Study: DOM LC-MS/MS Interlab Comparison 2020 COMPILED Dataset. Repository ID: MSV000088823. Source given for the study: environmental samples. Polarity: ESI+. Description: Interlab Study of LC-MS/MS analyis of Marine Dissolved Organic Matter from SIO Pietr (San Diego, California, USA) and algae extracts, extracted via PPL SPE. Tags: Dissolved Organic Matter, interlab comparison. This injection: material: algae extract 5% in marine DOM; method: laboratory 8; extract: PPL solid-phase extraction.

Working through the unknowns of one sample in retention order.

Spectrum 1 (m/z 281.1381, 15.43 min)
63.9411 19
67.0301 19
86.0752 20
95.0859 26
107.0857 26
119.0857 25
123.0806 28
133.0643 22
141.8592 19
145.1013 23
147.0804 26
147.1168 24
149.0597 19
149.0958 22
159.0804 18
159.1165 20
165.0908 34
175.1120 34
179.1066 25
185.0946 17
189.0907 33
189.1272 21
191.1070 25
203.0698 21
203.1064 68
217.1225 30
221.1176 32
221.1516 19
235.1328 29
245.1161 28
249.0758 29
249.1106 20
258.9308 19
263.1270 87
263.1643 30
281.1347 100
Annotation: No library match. Formula: undetermined. Neutral losses: CH2O2 to 235.1328, C2H4O2 to 221.1176, CH2O2 + H2O to 217.1225, C6H10O5 to 119.0857. Small ions: 159.0804 C11H11O+, 147.1168 C11H15+, 147.0804 C10H11O+, 145.1013 C11H13+, 123.0806 C8H11O+, 119.0857 C9H11+, 107.0857 C8H11+, 95.0859 C7H11+.

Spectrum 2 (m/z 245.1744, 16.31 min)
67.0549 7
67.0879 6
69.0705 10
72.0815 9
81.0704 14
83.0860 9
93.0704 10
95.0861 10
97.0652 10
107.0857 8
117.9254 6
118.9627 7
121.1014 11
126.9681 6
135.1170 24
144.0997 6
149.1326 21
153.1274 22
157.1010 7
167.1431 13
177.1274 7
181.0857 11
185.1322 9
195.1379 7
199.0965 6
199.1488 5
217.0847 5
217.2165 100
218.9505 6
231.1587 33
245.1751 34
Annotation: Fragment formulas: 231.1587 C12H23O4+, 153.1274 C10H17O+, 135.1170 C10H15+. Tentative composition C13H25O4+. Estimated probability 0.86.

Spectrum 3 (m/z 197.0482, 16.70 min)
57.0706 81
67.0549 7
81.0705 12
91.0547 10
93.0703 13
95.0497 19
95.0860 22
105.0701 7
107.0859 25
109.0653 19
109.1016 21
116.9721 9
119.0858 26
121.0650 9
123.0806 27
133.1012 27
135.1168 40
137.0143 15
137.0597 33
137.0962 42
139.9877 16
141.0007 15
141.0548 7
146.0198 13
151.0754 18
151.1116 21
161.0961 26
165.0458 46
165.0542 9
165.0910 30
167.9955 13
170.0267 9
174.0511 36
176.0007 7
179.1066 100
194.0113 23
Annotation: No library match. Formula: undetermined. Small ions: 121.0650 C8H9O+, 109.0653 C7H9O+, 105.0701 C8H9+, 95.0497 C6H7O+, 93.0703 C7H9+, 91.0547 C7H7+, 81.0705 C6H9+.
